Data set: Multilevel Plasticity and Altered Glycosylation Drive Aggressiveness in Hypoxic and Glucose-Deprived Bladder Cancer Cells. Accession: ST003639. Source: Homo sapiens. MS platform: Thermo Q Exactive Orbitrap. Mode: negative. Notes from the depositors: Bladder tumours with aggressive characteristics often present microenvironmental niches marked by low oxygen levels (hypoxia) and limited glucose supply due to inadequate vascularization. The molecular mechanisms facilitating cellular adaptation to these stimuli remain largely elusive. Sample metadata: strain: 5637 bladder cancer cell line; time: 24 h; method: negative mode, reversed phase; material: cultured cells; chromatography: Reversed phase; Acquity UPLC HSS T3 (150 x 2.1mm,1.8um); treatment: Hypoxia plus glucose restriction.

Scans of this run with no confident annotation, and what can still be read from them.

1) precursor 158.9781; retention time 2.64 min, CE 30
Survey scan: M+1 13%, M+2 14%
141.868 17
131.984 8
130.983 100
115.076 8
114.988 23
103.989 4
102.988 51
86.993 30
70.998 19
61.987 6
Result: Neutral losses: CO to 130.983, CO2 to 114.988.

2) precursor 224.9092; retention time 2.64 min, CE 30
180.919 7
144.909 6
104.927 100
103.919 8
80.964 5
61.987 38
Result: Likely inorganic or metal-containing ion. Estimated probability 0.80.

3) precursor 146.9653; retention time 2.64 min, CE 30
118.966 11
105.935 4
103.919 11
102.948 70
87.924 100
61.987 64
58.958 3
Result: Likely inorganic or metal-containing ion. Estimated probability 0.80. The spectrum may be mixed.

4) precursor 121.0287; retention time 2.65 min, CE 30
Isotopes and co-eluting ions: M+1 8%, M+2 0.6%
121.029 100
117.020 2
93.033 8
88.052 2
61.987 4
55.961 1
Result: Neutral losses: CO to 93.033.

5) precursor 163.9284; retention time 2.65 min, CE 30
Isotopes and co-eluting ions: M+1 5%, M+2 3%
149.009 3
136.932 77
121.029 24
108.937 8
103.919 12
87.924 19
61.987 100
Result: Likely inorganic or metal-containing ion. Estimated probability 0.80.

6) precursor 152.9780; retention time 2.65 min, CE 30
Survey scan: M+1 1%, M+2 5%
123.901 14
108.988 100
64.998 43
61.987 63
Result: Likely inorganic or metal-containing ion. Estimated probability 0.80.

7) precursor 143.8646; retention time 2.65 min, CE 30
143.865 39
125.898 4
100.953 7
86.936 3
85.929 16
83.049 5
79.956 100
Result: Likely inorganic or metal-containing ion. Estimated probability 0.80. The spectrum may be mixed.

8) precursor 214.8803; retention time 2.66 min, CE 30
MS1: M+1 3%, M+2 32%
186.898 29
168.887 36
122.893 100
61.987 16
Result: Likely inorganic or metal-containing ion. Estimated probability 0.80.
